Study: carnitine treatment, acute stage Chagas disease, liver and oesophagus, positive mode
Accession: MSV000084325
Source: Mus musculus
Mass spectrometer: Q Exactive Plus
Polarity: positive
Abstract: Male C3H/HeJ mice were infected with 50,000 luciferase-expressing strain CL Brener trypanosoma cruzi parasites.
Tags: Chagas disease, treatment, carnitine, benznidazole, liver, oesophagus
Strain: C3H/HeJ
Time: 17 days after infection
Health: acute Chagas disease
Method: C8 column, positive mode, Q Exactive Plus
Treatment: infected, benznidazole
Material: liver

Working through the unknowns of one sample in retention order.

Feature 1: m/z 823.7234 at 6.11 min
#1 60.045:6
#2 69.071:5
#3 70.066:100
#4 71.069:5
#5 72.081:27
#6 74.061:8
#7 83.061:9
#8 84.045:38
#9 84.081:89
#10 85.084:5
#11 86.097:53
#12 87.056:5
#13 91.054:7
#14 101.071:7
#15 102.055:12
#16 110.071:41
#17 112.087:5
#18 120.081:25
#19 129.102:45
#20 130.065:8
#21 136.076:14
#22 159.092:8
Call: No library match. No confident formula. By mass alone: 159.092 C10H11N2+, 130.065 C9H8N+, 120.081 C8H10N+, 110.071 C5H8N3+, 102.055 C4H8NO2+, 101.071 C4H9N2O+, 91.054 C7H7+, 87.056 C3H7N2O+, 86.097 C5H12N+, 84.081 C5H10N+, 84.045 C4H6NO+, 83.061 C4H7N2+, 74.061 C3H8NO+, 72.081 C4H10N+, 70.066 C4H8N+, 69.071 C5H9+, 60.045 C2H6NO+. Possible markers: 120.081 (phenylalanine immonium), 110.071 (histidine immonium), 86.097 (leucine or isoleucine immonium).

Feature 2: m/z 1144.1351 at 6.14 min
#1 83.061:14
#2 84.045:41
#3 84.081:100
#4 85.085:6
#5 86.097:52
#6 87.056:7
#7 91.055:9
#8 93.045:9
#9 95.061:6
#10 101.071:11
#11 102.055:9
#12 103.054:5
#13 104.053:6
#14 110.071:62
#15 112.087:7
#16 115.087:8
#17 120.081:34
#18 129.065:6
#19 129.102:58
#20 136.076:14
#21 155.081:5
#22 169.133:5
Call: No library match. No confident formula. By mass alone: 129.065 C5H9N2O2+, 120.081 C8H10N+, 115.087 C5H11N2O+, 112.087 C5H10N3+, 110.071 C5H8N3+, 103.054 C8H7+, 102.055 C4H8NO2+, 101.071 C4H9N2O+, 95.061 C5H7N2+, 93.045 C5H5N2+, 91.055 C7H7+, 87.056 C3H7N2O+, 86.097 C5H12N+, 84.081 C5H10N+, 84.045 C4H6NO+, 83.061 C4H7N2+. Possible markers: 120.081 (phenylalanine immonium), 110.071 (histidine immonium), 86.097 (leucine or isoleucine immonium).

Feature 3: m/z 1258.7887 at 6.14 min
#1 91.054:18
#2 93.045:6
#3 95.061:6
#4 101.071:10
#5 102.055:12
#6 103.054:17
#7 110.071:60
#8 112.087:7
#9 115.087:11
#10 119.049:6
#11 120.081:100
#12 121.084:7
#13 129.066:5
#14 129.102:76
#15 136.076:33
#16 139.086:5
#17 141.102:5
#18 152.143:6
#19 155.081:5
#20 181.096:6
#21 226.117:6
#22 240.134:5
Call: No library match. No confident formula. By mass alone: 152.143 C10H18N+, 129.066 C5H9N2O2+, 120.081 C8H10N+, 115.087 C5H11N2O+, 112.087 C5H10N3+, 110.071 C5H8N3+, 103.054 C8H7+, 102.055 C4H8NO2+, 101.071 C4H9N2O+, 95.061 C5H7N2+, 93.045 C5H5N2+, 91.054 C7H7+. Possible markers: 120.081 (phenylalanine immonium), 110.071 (histidine immonium), 91.054 (benzyl or tropylium).
